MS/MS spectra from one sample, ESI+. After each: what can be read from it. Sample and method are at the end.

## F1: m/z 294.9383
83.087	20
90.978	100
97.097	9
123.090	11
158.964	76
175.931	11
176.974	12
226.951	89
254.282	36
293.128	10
Likely salt cluster ion: C4O4F6Na3+. (p = 0.97). RT = 829 s

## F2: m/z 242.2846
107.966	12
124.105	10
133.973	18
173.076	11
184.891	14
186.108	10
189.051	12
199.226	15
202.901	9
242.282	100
Ion formula probably C16H36N+. RT = 829 s

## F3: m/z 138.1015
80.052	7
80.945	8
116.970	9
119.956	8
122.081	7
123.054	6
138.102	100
Ion formula probably C7H12N3+. A better scan would help confirm this. RT = 829 s

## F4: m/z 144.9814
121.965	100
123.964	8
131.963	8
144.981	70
Likely inorganic or metal-containing ion. (p = 0.80). RT = 829 s

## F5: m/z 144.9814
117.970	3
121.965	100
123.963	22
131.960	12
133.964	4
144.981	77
Likely inorganic or metal-containing ion. (p = 0.80). RT = 830 s

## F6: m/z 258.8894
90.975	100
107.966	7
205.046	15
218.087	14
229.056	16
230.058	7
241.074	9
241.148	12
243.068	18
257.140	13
Likely inorganic or metal-containing ion. A better scan would help confirm this. (p = 0.76). RT = 831 s

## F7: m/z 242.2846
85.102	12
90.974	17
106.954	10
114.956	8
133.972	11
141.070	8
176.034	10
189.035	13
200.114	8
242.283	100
Ion formula probably C16H36N+. RT = 831 s

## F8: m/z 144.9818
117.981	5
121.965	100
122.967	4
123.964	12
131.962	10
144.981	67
Likely inorganic or metal-containing ion. (p = 0.80). RT = 832 s

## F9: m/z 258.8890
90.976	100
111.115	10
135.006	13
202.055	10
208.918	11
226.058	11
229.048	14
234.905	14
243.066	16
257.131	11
Likely inorganic or metal-containing ion. A better scan would help confirm this. (p = 0.71). RT = 832 s

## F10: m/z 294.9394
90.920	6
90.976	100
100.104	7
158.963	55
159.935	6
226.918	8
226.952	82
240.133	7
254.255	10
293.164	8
Likely salt cluster ion: C4O4F6Na3+. (p = 0.97). RT = 833 s

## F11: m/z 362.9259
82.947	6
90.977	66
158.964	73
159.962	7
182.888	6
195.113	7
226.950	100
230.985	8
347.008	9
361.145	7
Likely inorganic or metal-containing ion. (p = 0.80). RT = 834 s

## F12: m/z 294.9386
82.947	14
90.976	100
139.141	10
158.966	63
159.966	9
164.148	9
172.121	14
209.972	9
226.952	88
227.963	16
Likely inorganic or metal-containing ion. (p = 0.80). RT = 834 s

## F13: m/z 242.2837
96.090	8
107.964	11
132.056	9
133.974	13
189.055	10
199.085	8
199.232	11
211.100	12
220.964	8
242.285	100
Ion formula probably C16H36N+. RT = 834 s

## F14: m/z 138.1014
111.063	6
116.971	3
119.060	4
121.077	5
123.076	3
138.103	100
Ion formula probably C7H12N3+. A better scan would help confirm this. RT = 835 s

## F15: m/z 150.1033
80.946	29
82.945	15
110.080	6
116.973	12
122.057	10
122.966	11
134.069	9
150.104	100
Ion formula probably C8H12N3+. A better scan would help confirm this. RT = 835 s

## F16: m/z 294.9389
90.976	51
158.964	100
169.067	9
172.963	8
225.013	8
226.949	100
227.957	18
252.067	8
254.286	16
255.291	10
Likely salt cluster ion: C4O4F6Na3+. (p = 0.97). RT = 835 s

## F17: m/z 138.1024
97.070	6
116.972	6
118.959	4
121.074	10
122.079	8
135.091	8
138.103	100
Likely formula C7H11N3 ([M+H]+, ion C7H12N3+). RT = 836 s

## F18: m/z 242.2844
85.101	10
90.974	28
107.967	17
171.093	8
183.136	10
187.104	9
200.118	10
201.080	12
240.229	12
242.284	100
Ion formula probably C16H36N+. RT = 836 s

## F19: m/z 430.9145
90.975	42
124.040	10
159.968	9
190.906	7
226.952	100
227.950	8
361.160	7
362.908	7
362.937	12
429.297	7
Likely inorganic or metal-containing ion. A better scan would help confirm this. (p = 0.74). RT = 837 s

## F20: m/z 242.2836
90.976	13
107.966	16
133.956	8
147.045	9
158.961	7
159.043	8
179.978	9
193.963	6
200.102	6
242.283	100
Ion formula probably C16H36N+. RT = 838 s

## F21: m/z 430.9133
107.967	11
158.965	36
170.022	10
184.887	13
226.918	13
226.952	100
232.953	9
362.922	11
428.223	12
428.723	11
Likely inorganic or metal-containing ion. A better scan would help confirm this. (p = 0.77). RT = 838 s

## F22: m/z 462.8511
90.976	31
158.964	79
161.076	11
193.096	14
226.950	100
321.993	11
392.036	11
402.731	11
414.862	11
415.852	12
Ion formula probably C17H7BrCl2KO4+. A better scan would help confirm this. Some main peaks are unassigned, so the spectrum may be mixed. RT = 839 s

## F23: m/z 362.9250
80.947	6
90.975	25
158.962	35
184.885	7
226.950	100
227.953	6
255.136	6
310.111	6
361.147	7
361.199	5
Likely inorganic or metal-containing ion. (p = 0.80). RT = 839 s

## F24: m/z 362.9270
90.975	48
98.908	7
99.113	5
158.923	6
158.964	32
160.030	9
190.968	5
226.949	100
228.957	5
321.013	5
Likely inorganic or metal-containing ion. (p = 0.80). RT = 840 s

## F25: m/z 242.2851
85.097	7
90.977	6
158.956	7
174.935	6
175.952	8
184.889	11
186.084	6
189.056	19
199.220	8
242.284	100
Ion formula probably C16H36N+. A better scan would help confirm this. RT = 840 s

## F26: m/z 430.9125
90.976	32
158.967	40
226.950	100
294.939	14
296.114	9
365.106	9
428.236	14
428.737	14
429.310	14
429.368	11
Likely inorganic or metal-containing ion. A better scan would help confirm this. (p = 0.78). RT = 841 s

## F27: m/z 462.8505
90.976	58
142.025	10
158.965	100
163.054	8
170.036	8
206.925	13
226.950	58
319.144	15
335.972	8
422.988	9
Likely inorganic or metal-containing ion. A better scan would help confirm this. (p = 0.62). RT = 841 s

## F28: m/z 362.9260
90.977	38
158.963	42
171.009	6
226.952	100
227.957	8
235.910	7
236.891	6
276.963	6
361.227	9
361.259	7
Likely inorganic or metal-containing ion. (p = 0.80). RT = 842 s

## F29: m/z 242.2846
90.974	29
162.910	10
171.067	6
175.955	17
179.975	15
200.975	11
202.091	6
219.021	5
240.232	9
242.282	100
Ion formula probably C16H36N+. RT = 842 s

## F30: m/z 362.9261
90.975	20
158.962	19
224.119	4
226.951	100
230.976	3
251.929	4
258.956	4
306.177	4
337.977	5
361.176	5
Likely inorganic or metal-containing ion. (p = 0.80). RT = 843 s

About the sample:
Sample origin: Citrus sinensis
MS platform: maXis 4G
Preparation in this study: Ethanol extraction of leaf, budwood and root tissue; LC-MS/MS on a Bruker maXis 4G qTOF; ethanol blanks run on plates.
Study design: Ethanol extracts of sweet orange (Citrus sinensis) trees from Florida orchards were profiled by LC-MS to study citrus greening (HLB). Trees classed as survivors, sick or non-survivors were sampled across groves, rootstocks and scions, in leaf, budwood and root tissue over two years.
This injection: disease rating: 4.5; genotype: rootstock 897 (Cleo x Flying Dragon Trifoliate); extract: ethanol; material: Budwood; setting: orchard grove; health: Sick; strain: Ruby Red scion
Project: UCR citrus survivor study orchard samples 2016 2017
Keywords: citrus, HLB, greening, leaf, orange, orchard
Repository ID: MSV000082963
